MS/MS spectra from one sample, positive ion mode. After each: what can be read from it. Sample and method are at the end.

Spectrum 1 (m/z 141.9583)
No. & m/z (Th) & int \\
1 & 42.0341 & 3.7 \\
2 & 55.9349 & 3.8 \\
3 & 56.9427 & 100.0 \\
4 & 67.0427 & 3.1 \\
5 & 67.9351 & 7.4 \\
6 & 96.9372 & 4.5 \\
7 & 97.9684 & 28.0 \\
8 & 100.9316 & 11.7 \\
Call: Reads as inorganic or metal-containing ion.

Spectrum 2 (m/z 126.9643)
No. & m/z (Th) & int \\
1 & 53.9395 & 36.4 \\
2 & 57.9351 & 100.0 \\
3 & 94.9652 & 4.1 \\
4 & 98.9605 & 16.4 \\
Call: Reads as inorganic or metal-containing ion.

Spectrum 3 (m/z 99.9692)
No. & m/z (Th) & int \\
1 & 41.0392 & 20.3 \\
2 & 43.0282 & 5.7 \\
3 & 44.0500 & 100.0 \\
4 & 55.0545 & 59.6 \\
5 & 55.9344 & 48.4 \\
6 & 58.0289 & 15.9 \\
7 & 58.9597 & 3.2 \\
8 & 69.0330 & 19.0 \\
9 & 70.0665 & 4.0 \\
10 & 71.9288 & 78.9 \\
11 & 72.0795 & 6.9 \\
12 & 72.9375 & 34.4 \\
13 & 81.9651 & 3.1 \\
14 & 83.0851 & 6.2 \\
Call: Formula: undetermined. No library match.

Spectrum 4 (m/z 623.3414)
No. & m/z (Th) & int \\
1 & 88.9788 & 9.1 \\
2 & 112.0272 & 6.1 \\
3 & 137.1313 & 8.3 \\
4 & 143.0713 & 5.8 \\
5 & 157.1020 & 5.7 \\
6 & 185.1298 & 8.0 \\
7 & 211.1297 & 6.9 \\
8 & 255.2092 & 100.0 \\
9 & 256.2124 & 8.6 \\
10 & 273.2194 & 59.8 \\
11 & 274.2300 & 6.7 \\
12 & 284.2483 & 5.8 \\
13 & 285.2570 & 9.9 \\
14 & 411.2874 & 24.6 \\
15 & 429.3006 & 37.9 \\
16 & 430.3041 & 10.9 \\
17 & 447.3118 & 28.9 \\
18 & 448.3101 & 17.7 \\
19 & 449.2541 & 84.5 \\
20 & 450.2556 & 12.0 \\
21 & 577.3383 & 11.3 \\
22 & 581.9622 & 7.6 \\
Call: Likely formula C33H50O11 ([M+H]+, ion C33H51O11+). Likely class: Steroids and steroid derivatives.
Ranked candidates for C33H50O11 [M+H]+: CC1C2C(CC3C4CCC5CC(OC6OC(C(=O)O)C(O)C(O)C6O)CCC5(C)C4CCC32C)OC12CCC(C(=O)O)CO2 (in silico), p=12%; none of these, p=88%

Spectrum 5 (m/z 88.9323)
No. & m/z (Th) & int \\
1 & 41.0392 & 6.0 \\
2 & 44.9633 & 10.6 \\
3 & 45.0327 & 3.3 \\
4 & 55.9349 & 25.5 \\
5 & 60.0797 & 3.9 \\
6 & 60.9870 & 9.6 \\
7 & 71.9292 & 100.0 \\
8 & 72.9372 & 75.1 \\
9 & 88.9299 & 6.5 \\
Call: Reads as inorganic or metal-containing ion.

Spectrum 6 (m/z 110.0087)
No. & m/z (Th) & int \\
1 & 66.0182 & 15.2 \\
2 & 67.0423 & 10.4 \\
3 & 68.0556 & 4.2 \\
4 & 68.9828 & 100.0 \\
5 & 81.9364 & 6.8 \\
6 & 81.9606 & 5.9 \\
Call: Reads as inorganic or metal-containing ion.

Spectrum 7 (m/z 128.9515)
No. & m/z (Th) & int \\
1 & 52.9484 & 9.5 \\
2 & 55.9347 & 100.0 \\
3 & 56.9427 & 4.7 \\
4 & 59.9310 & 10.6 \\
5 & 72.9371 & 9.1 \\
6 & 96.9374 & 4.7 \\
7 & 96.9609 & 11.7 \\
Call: Reads as inorganic or metal-containing ion.

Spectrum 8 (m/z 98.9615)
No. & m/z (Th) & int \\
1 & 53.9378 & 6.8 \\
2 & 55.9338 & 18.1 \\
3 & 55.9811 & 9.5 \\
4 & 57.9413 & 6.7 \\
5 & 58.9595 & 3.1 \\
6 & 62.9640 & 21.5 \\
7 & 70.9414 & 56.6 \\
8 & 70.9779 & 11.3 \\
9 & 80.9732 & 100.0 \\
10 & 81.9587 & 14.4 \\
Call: Reads as inorganic or metal-containing ion.

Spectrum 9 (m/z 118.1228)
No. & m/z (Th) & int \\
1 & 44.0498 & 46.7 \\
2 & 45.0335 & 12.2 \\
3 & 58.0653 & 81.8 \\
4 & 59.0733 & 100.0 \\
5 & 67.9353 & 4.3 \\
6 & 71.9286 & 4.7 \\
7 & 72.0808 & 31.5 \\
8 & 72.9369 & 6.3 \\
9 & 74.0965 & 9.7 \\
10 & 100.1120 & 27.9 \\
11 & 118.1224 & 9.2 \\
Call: Mass differences fit H2O to 100.1120, C2H6O to 72.0808. [M+H]+ of C6H15NO, probably N,N-Diethylethanolamine, CCN(CC)CCO. Likely class: Organonitrogen compounds.
Ranked candidates for C6H15NO [M+H]+: N,N-Diethylethanolamine, CCN(CC)CCO, p=80%; none of these, p=20%

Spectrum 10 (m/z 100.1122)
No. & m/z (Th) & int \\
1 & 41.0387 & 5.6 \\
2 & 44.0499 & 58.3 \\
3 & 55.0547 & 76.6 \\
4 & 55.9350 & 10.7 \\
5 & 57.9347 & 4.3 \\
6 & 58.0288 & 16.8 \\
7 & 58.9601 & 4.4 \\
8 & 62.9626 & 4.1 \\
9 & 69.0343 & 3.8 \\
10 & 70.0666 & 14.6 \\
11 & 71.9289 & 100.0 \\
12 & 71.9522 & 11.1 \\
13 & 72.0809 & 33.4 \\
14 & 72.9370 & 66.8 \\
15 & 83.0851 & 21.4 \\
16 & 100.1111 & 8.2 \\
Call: Mass differences fit NH3 to 83.0851, C2H4 to 72.0809, C2H7N to 55.0547, C4H8 to 44.0499. Likely formula C6H13N ([M+H]+, ion C6H14N+).

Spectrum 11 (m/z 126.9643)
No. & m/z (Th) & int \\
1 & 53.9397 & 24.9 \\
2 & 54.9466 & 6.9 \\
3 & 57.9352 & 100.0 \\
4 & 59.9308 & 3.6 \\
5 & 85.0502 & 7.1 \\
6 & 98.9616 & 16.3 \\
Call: Reads as inorganic or metal-containing ion.

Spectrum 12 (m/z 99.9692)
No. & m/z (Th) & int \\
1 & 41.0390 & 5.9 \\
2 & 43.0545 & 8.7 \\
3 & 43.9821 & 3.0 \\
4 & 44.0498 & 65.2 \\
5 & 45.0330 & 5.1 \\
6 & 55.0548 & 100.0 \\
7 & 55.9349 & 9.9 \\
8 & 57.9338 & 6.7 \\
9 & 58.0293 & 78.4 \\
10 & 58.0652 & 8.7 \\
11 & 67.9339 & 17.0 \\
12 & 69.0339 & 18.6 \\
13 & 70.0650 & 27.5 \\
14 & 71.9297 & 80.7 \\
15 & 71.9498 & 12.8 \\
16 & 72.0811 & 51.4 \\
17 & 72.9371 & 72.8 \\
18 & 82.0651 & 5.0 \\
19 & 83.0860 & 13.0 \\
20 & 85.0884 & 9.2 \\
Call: Formula: undetermined. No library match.

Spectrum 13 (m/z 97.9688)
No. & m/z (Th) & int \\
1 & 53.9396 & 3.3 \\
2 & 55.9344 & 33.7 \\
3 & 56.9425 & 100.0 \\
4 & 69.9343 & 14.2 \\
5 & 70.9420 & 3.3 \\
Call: Reads as inorganic or metal-containing ion.

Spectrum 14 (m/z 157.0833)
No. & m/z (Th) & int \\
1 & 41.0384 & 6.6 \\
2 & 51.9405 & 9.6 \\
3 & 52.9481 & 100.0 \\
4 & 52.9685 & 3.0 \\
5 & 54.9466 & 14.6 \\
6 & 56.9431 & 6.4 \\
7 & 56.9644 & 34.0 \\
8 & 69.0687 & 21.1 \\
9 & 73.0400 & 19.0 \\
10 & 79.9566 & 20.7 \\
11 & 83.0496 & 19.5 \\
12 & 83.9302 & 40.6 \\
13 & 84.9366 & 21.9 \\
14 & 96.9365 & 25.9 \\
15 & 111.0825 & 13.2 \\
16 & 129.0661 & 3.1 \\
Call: Small ions: 83.0496 C5H7O+, 69.0687 C5H9+. Formula: undetermined. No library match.

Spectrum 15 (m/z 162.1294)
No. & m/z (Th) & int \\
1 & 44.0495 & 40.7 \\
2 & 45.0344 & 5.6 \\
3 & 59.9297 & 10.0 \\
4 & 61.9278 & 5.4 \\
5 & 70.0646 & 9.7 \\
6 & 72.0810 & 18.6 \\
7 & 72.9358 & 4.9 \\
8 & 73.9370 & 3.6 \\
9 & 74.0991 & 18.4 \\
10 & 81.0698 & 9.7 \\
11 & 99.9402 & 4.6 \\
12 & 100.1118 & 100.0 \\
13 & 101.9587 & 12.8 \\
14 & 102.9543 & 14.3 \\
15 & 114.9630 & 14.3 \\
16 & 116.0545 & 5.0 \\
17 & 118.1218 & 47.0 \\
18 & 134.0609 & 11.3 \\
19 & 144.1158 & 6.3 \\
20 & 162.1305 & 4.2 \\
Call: Small ions: 100.1118 C6H14N+, 81.0698 C6H9+, 72.0810 C4H10N+, 44.0495 C2H6N+. Formula: undetermined. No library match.

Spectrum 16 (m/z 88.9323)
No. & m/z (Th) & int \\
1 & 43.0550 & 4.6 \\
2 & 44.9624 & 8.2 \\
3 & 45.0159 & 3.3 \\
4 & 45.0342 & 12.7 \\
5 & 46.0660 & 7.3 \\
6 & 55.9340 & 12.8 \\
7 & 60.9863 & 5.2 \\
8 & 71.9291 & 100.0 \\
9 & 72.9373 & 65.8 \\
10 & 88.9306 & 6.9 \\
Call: Reads as inorganic or metal-containing ion.

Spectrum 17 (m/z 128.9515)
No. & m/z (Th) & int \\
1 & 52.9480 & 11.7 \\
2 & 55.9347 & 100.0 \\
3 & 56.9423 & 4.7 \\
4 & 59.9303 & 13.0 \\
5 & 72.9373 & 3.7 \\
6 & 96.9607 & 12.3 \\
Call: Reads as inorganic or metal-containing ion.

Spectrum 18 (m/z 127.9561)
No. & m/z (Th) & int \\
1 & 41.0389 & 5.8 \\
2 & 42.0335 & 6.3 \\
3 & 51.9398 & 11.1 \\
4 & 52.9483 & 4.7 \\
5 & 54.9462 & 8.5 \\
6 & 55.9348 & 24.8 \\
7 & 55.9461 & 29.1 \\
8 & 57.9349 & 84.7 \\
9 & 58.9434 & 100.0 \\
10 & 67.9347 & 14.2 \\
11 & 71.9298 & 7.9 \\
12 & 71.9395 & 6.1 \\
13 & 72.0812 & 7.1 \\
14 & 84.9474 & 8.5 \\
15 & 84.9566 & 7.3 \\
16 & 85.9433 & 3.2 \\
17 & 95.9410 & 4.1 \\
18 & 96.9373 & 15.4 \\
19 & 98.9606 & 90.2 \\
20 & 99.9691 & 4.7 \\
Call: Reads as inorganic or metal-containing ion.

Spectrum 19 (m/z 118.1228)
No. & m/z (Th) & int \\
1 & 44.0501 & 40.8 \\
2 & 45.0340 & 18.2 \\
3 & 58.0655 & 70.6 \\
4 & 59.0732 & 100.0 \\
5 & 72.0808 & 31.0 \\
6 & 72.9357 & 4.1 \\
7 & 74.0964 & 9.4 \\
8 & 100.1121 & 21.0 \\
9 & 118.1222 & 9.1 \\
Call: Mass differences fit H2O to 100.1121, C2H6O to 72.0808. [M+H]+ of C6H15NO, probably N,N-Diethylethanolamine, CCN(CC)CCO. Likely class: Organonitrogen compounds.
Ranked candidates for C6H15NO [M+H]+: N,N-Diethylethanolamine, CCN(CC)CCO, p=80%; none of these, p=20%

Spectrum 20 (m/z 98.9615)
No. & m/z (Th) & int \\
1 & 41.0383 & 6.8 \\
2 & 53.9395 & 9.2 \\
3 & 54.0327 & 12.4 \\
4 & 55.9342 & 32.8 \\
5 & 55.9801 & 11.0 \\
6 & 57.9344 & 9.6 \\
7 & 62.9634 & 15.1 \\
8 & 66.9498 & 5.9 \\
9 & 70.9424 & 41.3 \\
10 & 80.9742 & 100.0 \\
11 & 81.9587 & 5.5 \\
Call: Reads as inorganic or metal-containing ion.

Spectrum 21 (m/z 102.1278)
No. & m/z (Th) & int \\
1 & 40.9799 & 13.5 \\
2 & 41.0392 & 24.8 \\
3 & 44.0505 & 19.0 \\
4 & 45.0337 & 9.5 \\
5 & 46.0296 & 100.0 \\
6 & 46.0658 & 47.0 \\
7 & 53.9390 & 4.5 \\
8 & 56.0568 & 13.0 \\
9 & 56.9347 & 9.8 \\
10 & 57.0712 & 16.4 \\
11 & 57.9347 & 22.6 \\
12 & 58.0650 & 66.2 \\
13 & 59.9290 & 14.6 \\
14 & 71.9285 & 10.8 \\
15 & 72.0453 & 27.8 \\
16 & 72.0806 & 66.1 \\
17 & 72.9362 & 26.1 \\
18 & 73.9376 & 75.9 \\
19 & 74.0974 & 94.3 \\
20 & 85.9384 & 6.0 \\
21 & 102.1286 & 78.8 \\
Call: Mass differences fit C2H4 to 74.0974, C4H8 to 46.0658. Best ion formula, uncertain: C6H16N+. This spectrum alone may not be enough to confirm it.

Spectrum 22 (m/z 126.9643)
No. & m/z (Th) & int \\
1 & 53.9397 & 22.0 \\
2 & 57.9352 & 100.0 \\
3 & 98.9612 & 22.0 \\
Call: Reads as inorganic or metal-containing ion.

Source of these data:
Species: Homo sapiens
Acquired on: 6545 Q-TOF LC/MS
Study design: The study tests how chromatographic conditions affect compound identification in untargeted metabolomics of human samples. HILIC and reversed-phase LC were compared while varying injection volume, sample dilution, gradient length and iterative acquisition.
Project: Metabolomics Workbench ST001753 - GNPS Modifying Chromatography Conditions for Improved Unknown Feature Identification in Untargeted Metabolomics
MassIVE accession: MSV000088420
